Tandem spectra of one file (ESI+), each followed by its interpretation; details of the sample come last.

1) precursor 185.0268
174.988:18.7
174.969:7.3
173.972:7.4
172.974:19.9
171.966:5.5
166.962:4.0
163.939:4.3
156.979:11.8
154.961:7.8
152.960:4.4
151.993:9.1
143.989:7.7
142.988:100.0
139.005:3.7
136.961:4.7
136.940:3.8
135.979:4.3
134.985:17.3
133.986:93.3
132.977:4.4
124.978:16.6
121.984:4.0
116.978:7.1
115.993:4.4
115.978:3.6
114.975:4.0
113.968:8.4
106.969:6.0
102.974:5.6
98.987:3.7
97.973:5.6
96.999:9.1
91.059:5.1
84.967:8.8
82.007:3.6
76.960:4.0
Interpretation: Reads as inorganic or metal-containing ion. RT = 48 s

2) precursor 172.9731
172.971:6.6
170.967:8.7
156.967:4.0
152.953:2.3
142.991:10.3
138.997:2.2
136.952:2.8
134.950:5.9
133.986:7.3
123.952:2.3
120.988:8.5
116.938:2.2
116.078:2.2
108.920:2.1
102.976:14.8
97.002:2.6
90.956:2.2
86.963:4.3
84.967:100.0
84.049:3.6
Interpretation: Reads as inorganic or metal-containing ion. RT = 36 s

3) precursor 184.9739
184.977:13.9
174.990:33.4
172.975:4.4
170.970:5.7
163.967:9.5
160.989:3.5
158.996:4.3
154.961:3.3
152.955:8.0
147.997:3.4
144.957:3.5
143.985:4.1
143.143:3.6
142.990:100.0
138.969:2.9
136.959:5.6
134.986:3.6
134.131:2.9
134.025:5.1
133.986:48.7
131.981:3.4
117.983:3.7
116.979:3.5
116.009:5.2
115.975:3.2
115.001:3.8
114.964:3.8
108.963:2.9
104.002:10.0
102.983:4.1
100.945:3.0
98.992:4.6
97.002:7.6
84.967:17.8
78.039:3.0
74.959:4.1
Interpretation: Reads as inorganic or metal-containing ion. RT = 49 s

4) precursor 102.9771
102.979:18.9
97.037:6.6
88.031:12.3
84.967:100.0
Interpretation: Reads as inorganic or metal-containing ion. A better scan would help confirm this. RT = 47 s

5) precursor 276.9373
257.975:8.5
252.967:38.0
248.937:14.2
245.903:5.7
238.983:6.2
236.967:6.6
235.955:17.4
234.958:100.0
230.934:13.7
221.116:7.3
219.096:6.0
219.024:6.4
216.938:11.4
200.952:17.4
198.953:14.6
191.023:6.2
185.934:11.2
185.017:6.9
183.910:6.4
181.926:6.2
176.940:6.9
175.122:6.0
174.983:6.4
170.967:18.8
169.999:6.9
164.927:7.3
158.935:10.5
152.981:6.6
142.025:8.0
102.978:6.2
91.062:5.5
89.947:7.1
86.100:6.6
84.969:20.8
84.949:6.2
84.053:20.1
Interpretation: Reads as inorganic or metal-containing ion. A better scan would help confirm this. RT = 50 s

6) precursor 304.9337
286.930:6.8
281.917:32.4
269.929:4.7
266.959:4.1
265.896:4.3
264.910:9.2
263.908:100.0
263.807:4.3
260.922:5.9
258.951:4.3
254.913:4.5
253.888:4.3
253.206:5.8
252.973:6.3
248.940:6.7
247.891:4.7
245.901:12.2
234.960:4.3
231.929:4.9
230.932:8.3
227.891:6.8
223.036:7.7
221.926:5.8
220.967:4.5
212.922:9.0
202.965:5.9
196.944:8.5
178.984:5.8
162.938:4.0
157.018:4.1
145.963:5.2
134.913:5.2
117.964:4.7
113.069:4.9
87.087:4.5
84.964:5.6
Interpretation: Reads as inorganic or metal-containing ion. A better scan would help confirm this. RT = 57 s

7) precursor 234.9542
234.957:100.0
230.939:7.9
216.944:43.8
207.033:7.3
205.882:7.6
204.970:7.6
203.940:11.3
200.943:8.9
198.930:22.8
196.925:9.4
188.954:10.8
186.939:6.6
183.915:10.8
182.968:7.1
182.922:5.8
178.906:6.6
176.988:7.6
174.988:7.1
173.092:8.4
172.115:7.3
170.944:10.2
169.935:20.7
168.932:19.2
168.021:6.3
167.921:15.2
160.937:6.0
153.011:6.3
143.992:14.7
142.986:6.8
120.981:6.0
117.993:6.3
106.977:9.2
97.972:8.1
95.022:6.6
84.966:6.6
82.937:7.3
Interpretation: Reads as inorganic or metal-containing ion. A better scan would help confirm this. RT = 57 s

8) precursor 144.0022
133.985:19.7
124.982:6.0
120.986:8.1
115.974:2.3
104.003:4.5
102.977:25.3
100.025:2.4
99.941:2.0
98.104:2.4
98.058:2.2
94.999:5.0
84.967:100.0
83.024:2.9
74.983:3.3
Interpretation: Reads as inorganic or metal-containing ion. RT = 39 s

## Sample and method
Species: Mus musculus
MS platform: impact
Preparation in this study: Tissue homogenized in 50% methanol (aqueous) then 3:1 dichloromethane:methanol (organic); UHPLC C8 column, water/acetonitrile with 0.1% formic acid; Bruker Maxis Impact HD QTOF, positive mode, data-dependent MS/MS.
Sample metadata: treatment: uninfected control; material: ear tissue, lesion site or matched center; extract: organic (dichloromethane:methanol 3:1); time: 8 weeks post-infection
Data set: Leishmania major ear infection Apr 2017
Repository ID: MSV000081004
